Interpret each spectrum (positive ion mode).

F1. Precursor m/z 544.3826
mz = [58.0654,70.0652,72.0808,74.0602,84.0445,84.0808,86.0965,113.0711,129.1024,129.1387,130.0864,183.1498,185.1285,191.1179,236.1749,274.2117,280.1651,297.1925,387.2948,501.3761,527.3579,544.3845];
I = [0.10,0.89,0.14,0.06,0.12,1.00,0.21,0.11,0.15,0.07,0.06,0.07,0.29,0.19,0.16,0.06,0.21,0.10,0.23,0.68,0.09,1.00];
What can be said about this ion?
Ion C25H50N7O6+, likely [M+H]+ of C25H49N7O6; structure open. Likely class: Carboxylic acids and derivatives. Confidence 0.88. Retention time: 3.3 min.
Assigned peaks: 58.0654 C3H8N+ | 70.0652 C4H8N+ | 72.0808 C4H10N+ | 74.0602 C3H8NO+ | 84.0445 C4H6NO+ | 84.0808 C5H10N+ | 86.0965 C5H12N+ | 113.0711 C5H9N2O+ | 129.1024 C6H13N2O+ | 129.1387 C7H17N2+ | 130.0864 C6H12NO2+ | 183.1498 C10H19N2O+ | 185.1285 C9H17N2O2+ | 191.1179 C11H15N2O+ | 236.1749 C13H22N3O+ | 274.2117 C13H28N3O3+ | 280.1651 C14H22N3O3+ | 297.1925 C14H25N4O3+ | 501.3761 C24H49N6O5+ (HNCO lost) | 544.3845 C25H50N7O6+ precursor

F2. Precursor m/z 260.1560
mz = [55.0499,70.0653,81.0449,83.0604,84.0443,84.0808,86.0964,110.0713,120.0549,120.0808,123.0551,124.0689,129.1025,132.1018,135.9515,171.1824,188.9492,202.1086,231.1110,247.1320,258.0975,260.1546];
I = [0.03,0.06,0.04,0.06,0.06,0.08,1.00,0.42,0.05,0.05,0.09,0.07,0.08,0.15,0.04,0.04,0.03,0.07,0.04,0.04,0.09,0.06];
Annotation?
By mass alone: 132.1018 C6H14NO2+, 129.1025 C6H13N2O+. Retention time: 3.3 min.

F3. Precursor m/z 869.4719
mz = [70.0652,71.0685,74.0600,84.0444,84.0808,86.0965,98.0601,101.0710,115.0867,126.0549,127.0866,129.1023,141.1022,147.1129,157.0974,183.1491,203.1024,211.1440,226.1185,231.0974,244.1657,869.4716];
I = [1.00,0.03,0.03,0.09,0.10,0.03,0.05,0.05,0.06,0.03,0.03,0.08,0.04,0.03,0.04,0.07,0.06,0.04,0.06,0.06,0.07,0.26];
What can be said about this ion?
The ion is C38H65N10O13+. Likely class: Polypeptides. A better scan would help confirm this. Confidence 0.92. Retention time: 3.3 min.
Assigned peaks: 70.0652 C4H8N+ | 84.0444 C4H6NO+ | 84.0808 C5H10N+ | 98.0601 C5H8NO+ | 101.0710 C4H9N2O+ | 115.0867 C5H11N2O+ | 129.1023 C6H13N2O+ | 157.0974 C7H13N2O2+ | 183.1491 C10H19N2O+ | 203.1024 C8H15N2O4+ | 211.1440 C11H19N2O2+ | 226.1185 C10H16N3O3+ | 231.0974 C9H15N2O5+ | 244.1657 C11H22N3O3+ | 869.4716 C38H65N10O13+ precursor

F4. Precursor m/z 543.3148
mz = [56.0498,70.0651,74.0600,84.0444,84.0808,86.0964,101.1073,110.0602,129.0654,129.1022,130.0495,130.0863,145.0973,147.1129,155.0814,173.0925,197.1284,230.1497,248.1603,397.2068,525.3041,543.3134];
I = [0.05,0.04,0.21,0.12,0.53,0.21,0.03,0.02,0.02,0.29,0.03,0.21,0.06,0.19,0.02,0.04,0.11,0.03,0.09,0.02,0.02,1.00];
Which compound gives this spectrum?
Ion C24H43N6O8+, likely [M+H]+ of C24H42N6O8; structure open. Confidence 0.80. Retention time: 3.3 min.
Assigned peaks: 56.0498 C3H6N+ | 70.0651 C4H8N+ | 74.0600 C3H8NO+ | 84.0444 C4H6NO+ | 84.0808 C5H10N+ | 86.0964 C5H12N+ | 101.1073 C5H13N2+ | 110.0602 C6H8NO+ | 129.0654 C5H9N2O2+ | 129.1022 C6H13N2O+ | 130.0495 C5H8NO3+ | 130.0863 C6H12NO2+ | 145.0973 C6H13N2O2+ | 147.1129 C6H15N2O2+ | 155.0814 C7H11N2O2+ | 173.0925 C7H13N2O3+ | 197.1284 C10H17N2O2+ | 230.1497 C10H20N3O3+ | 248.1603 C10H22N3O4+ | 397.2068 C18H29N4O6+ | 543.3134 C24H43N6O8+ precursor
Structure candidates for C24H42N6O8 [M+H]+, most likely first: CC(C)CC(NC(=O)C1CCC(=O)N1)C(=O)NC(C)C(=O)NC(C(=O)NC(CCCCN)C(=O)O)C(C)O (in silico) (11%) | other (89%)

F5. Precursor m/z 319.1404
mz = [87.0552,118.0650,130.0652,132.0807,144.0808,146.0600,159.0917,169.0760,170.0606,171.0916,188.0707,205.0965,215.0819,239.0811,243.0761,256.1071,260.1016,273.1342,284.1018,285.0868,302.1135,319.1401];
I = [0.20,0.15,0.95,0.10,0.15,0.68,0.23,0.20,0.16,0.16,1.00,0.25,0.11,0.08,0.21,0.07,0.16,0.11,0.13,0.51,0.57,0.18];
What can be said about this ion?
Likely Asn-Trp, NC(=O)CC(N)C(=O)NC(Cc1c[nH]c2ccccc12)C(=O)O or a close isomer (C15H18N4O4, [M+H]+). Likely class: Carboxylic acids and derivatives. Confidence 0.72. Retention time: 3.3 min.
Assigned peaks: 87.0552 C3H7N2O+ | 118.0650 C8H8N+ | 130.0652 C9H8N+ | 132.0807 C9H10N+ | 144.0808 C10H10N+ | 146.0600 C9H8NO+ | 159.0917 C10H11N2+ | 169.0760 C11H9N2+ | 170.0606 C11H8NO+ | 171.0916 C11H11N2+ | 188.0707 C11H10NO2+ | 205.0965 C11H13N2O2+ | 215.0819 C12H11N2O2+ | 239.0811 C14H11N2O2+ (CH8N2O2 lost) | 243.0761 C13H11N2O3+ (C2H8N2O lost) | 256.1071 C14H14N3O2+ (CH5NO2 lost) | 273.1342 C14H17N4O2+ (CH2O2 lost) | 284.1018 C15H14N3O3+ (H2O + NH3 lost) | 302.1135 C15H16N3O4+ (NH3 lost) | 319.1401 C15H19N4O4+ precursor
Structure candidates for C15H18N4O4 [M+H]+, most likely first: Asn-Trp, NC(=O)CC(N)C(=O)NC(Cc1c[nH]c2ccccc12)C(=O)O (72%) | other (28%)

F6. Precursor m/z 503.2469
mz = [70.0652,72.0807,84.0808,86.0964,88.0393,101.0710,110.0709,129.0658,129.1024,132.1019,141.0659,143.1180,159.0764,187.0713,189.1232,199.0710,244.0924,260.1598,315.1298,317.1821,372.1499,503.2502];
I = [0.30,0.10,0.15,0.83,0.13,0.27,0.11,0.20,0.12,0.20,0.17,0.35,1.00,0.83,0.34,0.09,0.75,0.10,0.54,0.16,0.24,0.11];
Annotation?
Ion C20H35N6O9+, likely [M+H]+ of C20H34N6O9; structure open. Confidence 0.78. Retention time: 3.4 min.
Assigned peaks: 70.0652 C4H8N+ | 72.0807 C4H10N+ | 84.0808 C5H10N+ | 86.0964 C5H12N+ | 88.0393 C3H6NO2+ | 101.0710 C4H9N2O+ | 110.0709 C5H8N3+ | 129.0658 C5H9N2O2+ | 129.1024 C6H13N2O+ | 132.1019 C6H14NO2+ | 141.0659 C6H9N2O2+ | 143.1180 C7H15N2O+ | 159.0764 C6H11N2O3+ | 187.0713 C7H11N2O4+ | 189.1232 C8H17N2O3+ | 199.0710 C8H11N2O4+ | 244.0924 C9H14N3O5+ | 260.1598 C11H22N3O4+ | 315.1298 C12H19N4O6+ | 317.1821 C13H25N4O5+ | 372.1499 C14H22N5O7+ | 503.2502 C20H35N6O9+ precursor

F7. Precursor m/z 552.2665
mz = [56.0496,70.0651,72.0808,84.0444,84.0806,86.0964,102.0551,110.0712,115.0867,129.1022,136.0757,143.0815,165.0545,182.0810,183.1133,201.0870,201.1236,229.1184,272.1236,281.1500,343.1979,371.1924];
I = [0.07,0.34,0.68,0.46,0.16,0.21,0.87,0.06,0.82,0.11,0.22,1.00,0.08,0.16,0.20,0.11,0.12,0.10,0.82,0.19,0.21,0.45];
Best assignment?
By mass alone: 143.0815 C6H11N2O2+, 136.0757 C8H10NO+, 129.1022 C6H13N2O+, 115.0867 C5H11N2O+, 110.0712 C5H8N3+, 102.0551 C4H8NO2+, 86.0964 C5H12N+, 84.0806 C5H10N+, 84.0444 C4H6NO+, 72.0808 C4H10N+, 70.0651 C4H8N+, 56.0496 C3H6N+. Tentative formulas, best first: C25H38N5O9+ 0.14. Retention time: 3.4 min.

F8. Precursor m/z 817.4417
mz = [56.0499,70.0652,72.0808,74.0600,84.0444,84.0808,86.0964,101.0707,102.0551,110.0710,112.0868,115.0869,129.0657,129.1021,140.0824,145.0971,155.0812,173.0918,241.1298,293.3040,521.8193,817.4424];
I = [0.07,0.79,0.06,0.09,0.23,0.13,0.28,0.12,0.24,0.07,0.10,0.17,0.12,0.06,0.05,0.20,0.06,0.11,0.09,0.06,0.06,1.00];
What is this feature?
Ion C34H61N10O13+, likely [M+H]+ of C34H60N10O13; structure open. Confidence 0.85. Retention time: 3.5 min.
Assigned peaks: 56.0499 C3H6N+ | 70.0652 C4H8N+ | 72.0808 C4H10N+ | 74.0600 C3H8NO+ | 84.0444 C4H6NO+ | 84.0808 C5H10N+ | 86.0964 C5H12N+ | 101.0707 C4H9N2O+ | 102.0551 C4H8NO2+ | 110.0710 C5H8N3+ | 112.0868 C5H10N3+ | 115.0869 C5H11N2O+ | 129.0657 C5H9N2O2+ | 129.1021 C6H13N2O+ | 140.0824 C6H10N3O+ | 145.0971 C6H13N2O2+ | 155.0812 C7H11N2O2+ | 173.0918 C7H13N2O3+ | 241.1298 C10H17N4O3+ | 817.4424 C34H61N10O13+ precursor

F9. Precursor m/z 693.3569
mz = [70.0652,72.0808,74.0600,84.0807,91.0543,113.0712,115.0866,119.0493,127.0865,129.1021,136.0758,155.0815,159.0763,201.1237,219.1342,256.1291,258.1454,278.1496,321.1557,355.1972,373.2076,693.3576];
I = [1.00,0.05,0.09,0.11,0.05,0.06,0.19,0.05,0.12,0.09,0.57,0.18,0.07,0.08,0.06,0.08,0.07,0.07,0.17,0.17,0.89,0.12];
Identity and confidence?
Ion C31H49N8O10+, likely [M+H]+ of C31H48N8O10; structure open. Likely class: Carboxylic acids and derivatives. Confidence 0.80. Retention time: 3.5 min.
Assigned peaks: 70.0652 C4H8N+ | 72.0808 C4H10N+ | 74.0600 C3H8NO+ | 84.0807 C5H10N+ | 91.0543 C7H7+ | 113.0712 C5H9N2O+ | 115.0866 C5H11N2O+ | 119.0493 C8H7O+ | 127.0865 C6H11N2O+ | 129.1021 C6H13N2O+ | 136.0758 C8H10NO+ | 155.0815 C7H11N2O2+ | 159.0763 C6H11N2O3+ | 201.1237 C9H17N2O3+ | 219.1342 C9H19N2O4+ | 256.1291 C11H18N3O4+ | 278.1496 C14H20N3O3+ | 693.3576 C31H49N8O10+ precursor

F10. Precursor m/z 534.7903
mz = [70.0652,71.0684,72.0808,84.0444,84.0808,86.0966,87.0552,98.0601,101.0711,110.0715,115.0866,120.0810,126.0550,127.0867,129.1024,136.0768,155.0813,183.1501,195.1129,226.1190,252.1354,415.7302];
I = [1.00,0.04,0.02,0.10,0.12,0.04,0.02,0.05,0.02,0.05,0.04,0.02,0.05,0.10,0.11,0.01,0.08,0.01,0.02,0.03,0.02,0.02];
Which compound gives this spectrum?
By mass alone: 155.0813 C7H11N2O2+, 129.1024 C6H13N2O+, 127.0867 C6H11N2O+, 110.0715 C5H8N3+, 98.0601 C5H8NO+, 84.0808 C5H10N+, 84.0444 C4H6NO+, 70.0652 C4H8N+. Retention time: 3.5 min.

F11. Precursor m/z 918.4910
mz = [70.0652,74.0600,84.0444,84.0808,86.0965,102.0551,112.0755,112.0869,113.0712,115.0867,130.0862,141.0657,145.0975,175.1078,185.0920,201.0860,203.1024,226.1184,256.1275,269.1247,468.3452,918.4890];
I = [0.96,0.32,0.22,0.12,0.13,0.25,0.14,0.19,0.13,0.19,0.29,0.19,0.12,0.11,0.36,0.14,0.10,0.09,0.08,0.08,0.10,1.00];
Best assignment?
Best ion formula, uncertain: C38H68N11O15+. Confidence 0.56. Retention time: 3.5 min.
Assigned peaks: 70.0652 C4H8N+ | 74.0600 C3H8NO+ | 84.0444 C4H6NO+ | 84.0808 C5H10N+ | 86.0965 C5H12N+ | 102.0551 C4H8NO2+ | 112.0755 C6H10NO+ | 112.0869 C5H10N3+ | 113.0712 C5H9N2O+ | 115.0867 C5H11N2O+ | 130.0862 C6H12NO2+ | 141.0657 C6H9N2O2+ | 145.0975 C6H13N2O2+ | 175.1078 C7H15N2O3+ | 185.0920 C8H13N2O3+ | 201.0860 C6H11N5O3+• | 203.1024 C8H15N2O4+ | 226.1184 C10H16N3O3+ | 918.4890 C38H68N11O15+ precursor

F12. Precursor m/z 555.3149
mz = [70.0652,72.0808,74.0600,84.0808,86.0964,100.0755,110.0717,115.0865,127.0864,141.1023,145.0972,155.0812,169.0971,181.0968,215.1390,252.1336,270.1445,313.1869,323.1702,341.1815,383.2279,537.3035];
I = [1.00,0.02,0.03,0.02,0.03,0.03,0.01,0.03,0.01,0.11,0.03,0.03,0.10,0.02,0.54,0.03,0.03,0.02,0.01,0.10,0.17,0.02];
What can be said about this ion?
Ion C25H43N6O8+, likely [M+H]+ of C25H42N6O8; structure open. Likely class: Polypeptides. Confidence 0.90. Retention time: 3.5 min.
Assigned peaks: 70.0652 C4H8N+ | 141.1023 C7H13N2O+ | 169.0971 C8H13N2O2+ | 215.1390 C10H19N2O3+ | 341.1815 C15H25N4O5+ | 383.2279 C18H31N4O5+

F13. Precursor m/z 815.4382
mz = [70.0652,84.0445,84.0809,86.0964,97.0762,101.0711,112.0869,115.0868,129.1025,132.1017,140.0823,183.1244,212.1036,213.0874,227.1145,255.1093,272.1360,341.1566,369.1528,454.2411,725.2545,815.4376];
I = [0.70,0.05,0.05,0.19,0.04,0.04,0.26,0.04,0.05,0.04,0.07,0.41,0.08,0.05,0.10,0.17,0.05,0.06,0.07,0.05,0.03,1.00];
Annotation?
Best ion formula, uncertain: C33H59N12O12+. Confidence 0.58. Retention time: 3.5 min.
Assigned peaks: 70.0652 C4H8N+ | 84.0445 C4H6NO+ | 84.0809 C5H10N+ | 86.0964 C5H12N+ | 97.0762 C5H9N2+ | 101.0711 C4H9N2O+ | 112.0869 C5H10N3+ | 115.0868 C5H11N2O+ | 129.1025 C6H13N2O+ | 132.1017 C6H14NO2+ | 140.0823 C6H10N3O+ | 183.1244 C8H15N4O+ | 212.1036 C9H14N3O3+ | 227.1145 C9H15N4O3+ | 815.4376 C33H59N12O12+ precursor

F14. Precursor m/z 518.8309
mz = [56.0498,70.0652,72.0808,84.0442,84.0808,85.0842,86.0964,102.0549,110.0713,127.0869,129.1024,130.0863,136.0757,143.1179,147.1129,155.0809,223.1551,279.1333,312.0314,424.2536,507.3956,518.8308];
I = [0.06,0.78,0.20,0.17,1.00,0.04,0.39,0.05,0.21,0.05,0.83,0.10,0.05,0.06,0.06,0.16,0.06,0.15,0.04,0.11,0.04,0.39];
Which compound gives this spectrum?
By mass alone: 147.1129 C6H15N2O2+, 143.1179 C7H15N2O+, 130.0863 C6H12NO2+, 129.1024 C6H13N2O+, 110.0713 C5H8N3+, 102.0549 C4H8NO2+, 86.0964 C5H12N+, 84.0808 C5H10N+, 84.0442 C4H6NO+, 72.0808 C4H10N+, 70.0652 C4H8N+, 56.0498 C3H6N+. Retention time: 3.5 min.

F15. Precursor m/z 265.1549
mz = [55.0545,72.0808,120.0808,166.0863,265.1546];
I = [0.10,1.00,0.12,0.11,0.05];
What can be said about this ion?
Likely Valylphenylalanine, CC(C)C(N)C(=O)NC(Cc1ccccc1)C(=O)O or a close isomer (C14H20N2O3, [M+H]+). Likely class: Carboxylic acids and derivatives. Confidence 0.77. Retention time: 3.6 min.
Assigned peaks: 55.0545 C4H7+ | 72.0808 C4H10N+ | 120.0808 C8H10N+ | 166.0863 C9H12NO2+ (C5H9NO lost) | 265.1546 C14H21N2O3+ precursor
Structure candidates for C14H20N2O3 [M+H]+, most likely first: Valylphenylalanine, CC(C)C(N)C(=O)NC(Cc1ccccc1)C(=O)O (77%) | other (23%)

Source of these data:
Organism or sample type: Homo sapiens
MS platform: Q Exactive
Treatment: before Trikafta
Clinical group: cystic fibrosis
Dataset: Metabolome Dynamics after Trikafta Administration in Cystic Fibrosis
Tags: Cystic fibrosis, TRIKAFTA
Accession: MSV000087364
